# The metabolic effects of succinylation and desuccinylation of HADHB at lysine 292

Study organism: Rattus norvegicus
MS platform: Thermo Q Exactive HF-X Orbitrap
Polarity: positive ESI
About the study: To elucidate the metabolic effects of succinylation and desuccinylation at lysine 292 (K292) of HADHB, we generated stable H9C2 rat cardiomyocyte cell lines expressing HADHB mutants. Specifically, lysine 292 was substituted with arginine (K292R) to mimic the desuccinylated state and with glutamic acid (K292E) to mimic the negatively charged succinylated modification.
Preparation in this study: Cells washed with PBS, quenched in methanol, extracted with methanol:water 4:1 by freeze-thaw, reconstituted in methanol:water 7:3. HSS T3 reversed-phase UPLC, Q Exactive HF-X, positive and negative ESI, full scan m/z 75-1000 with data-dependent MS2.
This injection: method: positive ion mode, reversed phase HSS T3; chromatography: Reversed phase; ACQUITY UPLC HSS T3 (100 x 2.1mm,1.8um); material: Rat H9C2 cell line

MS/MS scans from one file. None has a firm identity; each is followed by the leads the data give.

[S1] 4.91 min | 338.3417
57.0705  0.67 "C4H9+" | 69.0704  1.00 "C5H9+" |
71.0860  0.51 "C5H11+" | 81.0705  0.69 "C6H9+" |
83.0859  0.98 "C6H11+" | 93.0700  0.50 "C7H9+" |
95.0860  0.77 "C7H11+" | 97.1012  0.66 "C7H13+" |
130.0509  0.46 | 156.0665  0.50
Tentatively the lipid FA 22:1 amide (C22H43NO, [M+H]+). Estimated probability 0.55.

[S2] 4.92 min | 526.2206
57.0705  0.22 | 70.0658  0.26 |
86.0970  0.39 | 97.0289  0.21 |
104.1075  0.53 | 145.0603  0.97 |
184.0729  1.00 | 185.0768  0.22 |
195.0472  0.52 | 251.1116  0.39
Low-mass fragments fit 104.1075 C5H14NO+, 97.0289 C5H5O2+, 86.0970 C5H12N+, 70.0658 C4H8N+, 57.0705 C4H9+. Commonly read as 104.1075 (choline), 70.0658 (proline immonium), though other structures fit.

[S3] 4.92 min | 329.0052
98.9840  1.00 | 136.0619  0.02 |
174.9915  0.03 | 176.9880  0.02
Ion formula probably C9H19Cl3O4P+. What was isolated is the M+2 isotope of that ion. Estimated probability 0.78.

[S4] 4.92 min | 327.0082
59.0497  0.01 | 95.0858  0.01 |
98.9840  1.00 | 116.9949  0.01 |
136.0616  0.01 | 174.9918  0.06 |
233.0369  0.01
Ion formula probably C9H19Cl3O4P+. Class: Organic phosphoric acids and derivatives. Estimated probability 0.88.
Chance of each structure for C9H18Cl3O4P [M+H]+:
- Tris(1-chloro-2-propyl)phosphate, CC(CCl)OP(=O)(OC(C)CCl)OC(C)CCl: 0.30
- Tris(2-chloropropyl) phosphate, CC(Cl)COP(=O)(OCC(C)Cl)OCC(C)Cl: 0.04
- something else: 0.66

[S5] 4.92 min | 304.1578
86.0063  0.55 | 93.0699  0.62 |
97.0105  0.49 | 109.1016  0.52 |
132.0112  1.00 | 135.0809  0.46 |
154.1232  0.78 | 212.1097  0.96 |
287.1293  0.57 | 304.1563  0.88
Low-mass fragments fit 154.1232 C9H16NO+, 109.1016 C8H13+, 93.0699 C7H9+.

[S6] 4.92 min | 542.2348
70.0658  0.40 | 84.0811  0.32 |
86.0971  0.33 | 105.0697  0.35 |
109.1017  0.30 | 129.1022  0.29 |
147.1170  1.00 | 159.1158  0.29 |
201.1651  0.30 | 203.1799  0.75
Ion formula probably C25H38N3O8S+. What was isolated is the M+2 isotope of that ion. Estimated probability 0.51.

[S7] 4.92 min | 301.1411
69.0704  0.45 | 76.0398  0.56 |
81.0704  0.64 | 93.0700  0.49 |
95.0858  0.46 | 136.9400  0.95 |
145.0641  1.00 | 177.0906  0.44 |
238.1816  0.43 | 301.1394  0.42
Low-mass fragments fit 95.0858 C7H11+, 93.0700 C7H9+, 81.0704 C6H9+, 76.0398 C2H6NO2+, 69.0704 C5H9+.

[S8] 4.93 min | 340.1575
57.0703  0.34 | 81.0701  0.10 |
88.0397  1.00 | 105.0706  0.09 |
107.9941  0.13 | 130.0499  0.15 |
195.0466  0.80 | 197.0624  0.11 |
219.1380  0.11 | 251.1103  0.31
Low-mass fragments fit 130.0499 C5H8NO3+, 105.0706 C8H9+, 88.0397 C3H6NO2+, 81.0701 C6H9+, 57.0703 C4H9+.

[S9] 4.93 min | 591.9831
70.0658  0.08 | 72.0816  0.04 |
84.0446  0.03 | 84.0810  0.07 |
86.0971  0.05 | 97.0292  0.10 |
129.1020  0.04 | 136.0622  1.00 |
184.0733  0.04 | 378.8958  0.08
Low-mass fragments fit 136.0622 C5H6N5+, 97.0292 C5H5O2+, 86.0971 C5H12N+, 84.0810 C5H10N+, 70.0658 C4H8N+. Commonly read as 136.0622 (protonated adenine), though other structures fit.

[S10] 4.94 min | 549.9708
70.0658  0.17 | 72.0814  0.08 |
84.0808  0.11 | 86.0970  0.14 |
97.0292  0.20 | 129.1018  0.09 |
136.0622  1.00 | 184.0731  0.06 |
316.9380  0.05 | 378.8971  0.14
Low-mass fragments fit 136.0622 C5H6N5+, 97.0292 C5H5O2+, 86.0970 C5H12N+, 84.0808 C5H10N+, 72.0814 C4H10N+, 70.0658 C4H8N+. Commonly read as 136.0622 (protonated adenine), 70.0658 (proline immonium), though other structures fit.

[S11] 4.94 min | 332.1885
81.0702  0.50 "C6H9+" | 95.0858  0.46 "C7H11+" |
97.0116  0.40 "C5H5S+" | 98.9848  1.00 |
210.1857  0.50 "C13H24NO+ (loss of C3H6O3S)" | 251.1451  0.39 |
268.1707  0.84 | 286.1810  0.47 |
314.1751  0.41 | 332.1892  0.47 "C16H30NO4S+ (precursor)"
Ion C16H30NO4S+, likely [M+H]+ of C16H29NO4S; structure open. Estimated probability 0.93.
Chance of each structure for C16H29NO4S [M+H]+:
- O=C(O)CCCCCCCCCCCC1NC(C(=O)O)CS1 (in silico): 0.16
- something else: 0.84

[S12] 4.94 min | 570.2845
70.0657  1.00 "C4H8N+" | 72.0813  0.41 "C4H10N+" |
84.0453  0.33 "C4H6NO+" | 84.0809  0.67 "C5H10N+" |
86.0972  0.57 "C5H12N+" | 88.0401  0.51 "C3H6NO2+" |
129.1021  0.56 | 136.0623  0.43 |
145.0606  0.63 | 210.0127  0.47
Ion formula probably C28H45NO9P+. The call may need more than this one scan. Estimated probability 0.58.

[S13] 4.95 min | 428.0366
59.0501  0.03 | 70.0657  0.03 |
73.0475  0.03 | 85.0291  0.05 "C4H5O2+" |
91.0579  0.03 | 97.0291  0.06 "C5H5O2+" |
101.0597  0.02 | 136.0620  1.00 "C5H6N5+" |
348.0725  0.03 | 359.0252  0.03
Likely Adenosine 5'-diphosphate, Nc1ncnc2c1ncn2C1OC(COP(=O)(O)OP(=O)(O)O)C(O)C1O or a close isomer (C10H15N5O10P2, [M+H]+). Estimated probability 0.74.
Chance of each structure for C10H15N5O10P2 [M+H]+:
- Adenosine 5'-diphosphate, Nc1ncnc2c1ncn2C1OC(COP(=O)(O)OP(=O)(O)O)C(O)C1O: 0.36
- Adenosine 3',5'-diphosphate, Nc1ncnc2c1ncn2C1OC(COP(=O)(O)O)C(OP(=O)(O)O)C1O: 0.06
- something else: 0.58

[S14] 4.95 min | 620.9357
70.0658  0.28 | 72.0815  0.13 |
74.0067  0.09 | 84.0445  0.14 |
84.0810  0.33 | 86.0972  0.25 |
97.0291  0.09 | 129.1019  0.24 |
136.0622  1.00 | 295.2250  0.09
Low-mass fragments fit 136.0622 C5H6N5+, 97.0291 C5H5O2+, 86.0972 C5H12N+, 84.0810 C5H10N+, 84.0445 C4H6NO+, 72.0815 C4H10N+, 70.0658 C4H8N+. Commonly read as 136.0622 (protonated adenine), 84.0810 (lysine or pipecolate immonium), 70.0658 (proline immonium), though other structures fit.

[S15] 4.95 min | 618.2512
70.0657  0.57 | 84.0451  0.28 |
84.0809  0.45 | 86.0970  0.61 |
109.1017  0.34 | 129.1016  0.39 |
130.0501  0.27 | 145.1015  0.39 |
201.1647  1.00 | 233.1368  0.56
Low-mass fragments fit 145.1015 C11H13+, 130.0501 C5H8NO3+, 109.1017 C8H13+, 86.0970 C5H12N+, 84.0809 C5H10N+, 84.0451 C4H6NO+, 70.0657 C4H8N+. Commonly read as 84.0809 (lysine or pipecolate immonium), 84.0451 (glutamate or glutamine fragment), 70.0657 (proline immonium), though other structures fit.

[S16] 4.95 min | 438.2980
70.0657  0.14 "C4H8N+" | 74.0066  0.51 |
84.0453  0.14 "C4H6NO+" | 84.0809  0.28 "C5H10N+" |
130.0502  0.44 "C5H8NO3+" | 177.0323  0.28 "C6H10O4P+" |
206.1025  0.13 | 266.2859  1.00 "C18H36N+ (loss of C3H9O6P)" |
284.2936  0.40 | 288.1768  0.39
Tentatively the lipid LPE O-16:1 (C21H44NO6P, [M+H]+). Estimated probability 0.58.

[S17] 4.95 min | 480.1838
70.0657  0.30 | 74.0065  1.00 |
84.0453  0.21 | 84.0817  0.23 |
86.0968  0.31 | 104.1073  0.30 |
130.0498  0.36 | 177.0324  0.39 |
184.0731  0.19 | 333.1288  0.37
Low-mass fragments fit 130.0498 C5H8NO3+, 104.1073 C5H14NO+, 86.0968 C5H12N+, 84.0817 C5H10N+, 84.0453 C4H6NO+, 70.0657 C4H8N+. Commonly read as 104.1073 (choline), 84.0817 (lysine or pipecolate immonium), 84.0453 (glutamate or glutamine fragment), though other structures fit.

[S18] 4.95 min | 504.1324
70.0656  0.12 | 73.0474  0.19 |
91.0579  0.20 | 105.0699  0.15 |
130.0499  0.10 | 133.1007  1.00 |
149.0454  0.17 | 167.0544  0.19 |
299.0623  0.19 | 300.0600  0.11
Low-mass fragments fit 149.0454 C5H9O5+, 130.0499 C5H8NO3+, 105.0699 C8H9+, 70.0656 C4H8N+.

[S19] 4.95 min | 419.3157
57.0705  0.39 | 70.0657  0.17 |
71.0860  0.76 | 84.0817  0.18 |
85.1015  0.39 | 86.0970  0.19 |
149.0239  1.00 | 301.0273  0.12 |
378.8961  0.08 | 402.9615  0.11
Low-mass fragments fit 86.0970 C5H12N+, 85.1015 C6H13+, 84.0817 C5H10N+, 71.0860 C5H11+, 70.0657 C4H8N+, 57.0705 C4H9+. Commonly read as 86.0970 (leucine or isoleucine immonium), 84.0817 (lysine or pipecolate immonium), 70.0657 (proline immonium), though other structures fit.

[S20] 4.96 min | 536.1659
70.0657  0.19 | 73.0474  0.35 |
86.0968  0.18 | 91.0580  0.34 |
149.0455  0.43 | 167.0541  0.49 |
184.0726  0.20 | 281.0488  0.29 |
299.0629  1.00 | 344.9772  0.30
Low-mass fragments fit 86.0968 C5H12N+, 70.0657 C4H8N+. Commonly read as 70.0657 (proline immonium), though other structures fit.

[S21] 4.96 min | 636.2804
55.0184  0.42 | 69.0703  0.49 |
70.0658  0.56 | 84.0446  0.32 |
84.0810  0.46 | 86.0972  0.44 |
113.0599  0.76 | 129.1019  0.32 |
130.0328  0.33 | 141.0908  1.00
Low-mass fragments fit 113.0599 C6H9O2+, 86.0972 C5H12N+, 84.0810 C5H10N+, 84.0446 C4H6NO+, 70.0658 C4H8N+, 69.0703 C5H9+, 55.0184 C3H3O+. Commonly read as 84.0810 (lysine or pipecolate immonium), 84.0446 (glutamate or glutamine fragment), 70.0658 (proline immonium), though other structures fit.

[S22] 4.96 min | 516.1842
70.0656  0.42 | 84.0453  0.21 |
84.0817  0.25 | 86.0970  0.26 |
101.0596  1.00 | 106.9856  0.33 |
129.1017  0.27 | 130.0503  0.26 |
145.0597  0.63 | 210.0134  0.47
Low-mass fragments fit 130.0503 C5H8NO3+, 86.0970 C5H12N+, 84.0817 C5H10N+, 84.0453 C4H6NO+, 70.0656 C4H8N+. Commonly read as 84.0817 (lysine or pipecolate immonium), 84.0453 (glutamate or glutamine fragment), 70.0656 (proline immonium), though other structures fit.

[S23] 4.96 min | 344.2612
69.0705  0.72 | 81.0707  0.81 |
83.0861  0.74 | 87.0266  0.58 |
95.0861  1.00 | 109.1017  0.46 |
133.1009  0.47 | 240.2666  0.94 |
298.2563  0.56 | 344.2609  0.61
Precursor loses CH2O2 to 298.2563. Low-mass fragments fit 109.1017 C8H13+, 95.0861 C7H11+, 83.0861 C6H11+, 81.0707 C6H9+, 69.0705 C5H9+.

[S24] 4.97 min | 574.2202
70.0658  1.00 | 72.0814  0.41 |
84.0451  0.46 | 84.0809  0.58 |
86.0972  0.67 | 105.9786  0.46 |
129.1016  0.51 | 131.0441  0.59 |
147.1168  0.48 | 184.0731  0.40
Low-mass fragments fit 86.0972 C5H12N+, 84.0809 C5H10N+, 84.0451 C4H6NO+, 72.0814 C4H10N+, 70.0658 C4H8N+. Commonly read as 84.0809 (lysine or pipecolate immonium), 84.0451 (glutamate or glutamine fragment), 70.0658 (proline immonium), though other structures fit.

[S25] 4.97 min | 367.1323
59.0496  0.23 "C3H7O+" | 70.0658  0.22 "C4H8N+" |
90.0552  0.26 "C3H8NO2+" | 91.0542  0.24 "C7H7+" |
114.0378  0.30 "C5H8NS+" | 116.0715  0.14 "C5H10NO2+" |
160.0421  1.00 | 203.0804  0.09 |
217.0635  0.49 | 220.0428  0.35 "C11H10NO2S+ (loss of C6H13NO3)"
Ion C17H23N2O5S+, likely [M+H]+ of C17H22N2O5S; structure open. Estimated probability 0.78.
Chance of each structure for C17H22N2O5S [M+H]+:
- COC(=O)C(NC(=O)Cc1ccccc1)C1NC(C(=O)O)C(C)(C)S1: 0.48
- something else: 0.52

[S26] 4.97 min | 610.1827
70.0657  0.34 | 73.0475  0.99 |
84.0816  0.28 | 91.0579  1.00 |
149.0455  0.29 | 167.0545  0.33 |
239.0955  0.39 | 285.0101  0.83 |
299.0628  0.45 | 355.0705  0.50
Low-mass fragments fit 84.0816 C5H10N+, 70.0657 C4H8N+. Commonly read as 84.0816 (lysine or pipecolate immonium), 70.0657 (proline immonium), though other structures fit.

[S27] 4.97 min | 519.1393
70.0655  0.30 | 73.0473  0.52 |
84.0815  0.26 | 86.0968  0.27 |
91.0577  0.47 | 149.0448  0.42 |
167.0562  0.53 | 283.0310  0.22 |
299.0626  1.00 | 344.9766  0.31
Low-mass fragments fit 86.0968 C5H12N+, 84.0815 C5H10N+, 70.0655 C4H8N+. Commonly read as 84.0815 (lysine or pipecolate immonium), 70.0655 (proline immonium), though other structures fit.

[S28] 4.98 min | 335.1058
70.0658  0.53 "C4H8N+" | 88.0757  0.24 "C4H10NO+" |
91.0543  0.45 "C7H7+" | 114.0380  0.55 "C5H8NS+" |
160.0423  1.00 | 176.0704  0.88 "C10H10NO2+ (loss of C6H9NO2S)" |
217.0641  0.47 "C8H13N2O3S+ (loss of C8H6O)" | 220.0430  0.39 "C11H10NO2S+ (loss of C5H9NO2)" |
228.2329  0.82 | 272.2577  0.60
The ion is C16H19N2O4S+. Estimated probability 1.00.

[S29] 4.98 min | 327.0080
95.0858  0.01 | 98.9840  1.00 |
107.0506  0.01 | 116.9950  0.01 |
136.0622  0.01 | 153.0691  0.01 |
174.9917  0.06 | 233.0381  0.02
Ion formula probably C9H19Cl3O4P+. Class: Organic phosphoric acids and derivatives. Estimated probability 0.88.
Chance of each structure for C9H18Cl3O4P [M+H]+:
- Tris(1-chloro-2-propyl)phosphate, CC(CCl)OP(=O)(OC(C)CCl)OC(C)CCl: 0.30
- Tris(2-chloropropyl) phosphate, CC(Cl)COP(=O)(OCC(C)Cl)OCC(C)Cl: 0.04
- something else: 0.66

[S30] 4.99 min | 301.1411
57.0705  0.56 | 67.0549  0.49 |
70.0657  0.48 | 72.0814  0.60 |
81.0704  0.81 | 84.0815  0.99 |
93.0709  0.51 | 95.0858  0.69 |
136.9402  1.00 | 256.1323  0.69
Low-mass fragments fit 95.0858 C7H11+, 84.0815 C5H10N+, 81.0704 C6H9+, 72.0814 C4H10N+, 70.0657 C4H8N+, 67.0549 C5H7+, 57.0705 C4H9+. Commonly read as 84.0815 (lysine or pipecolate immonium), 70.0657 (proline immonium), though other structures fit.
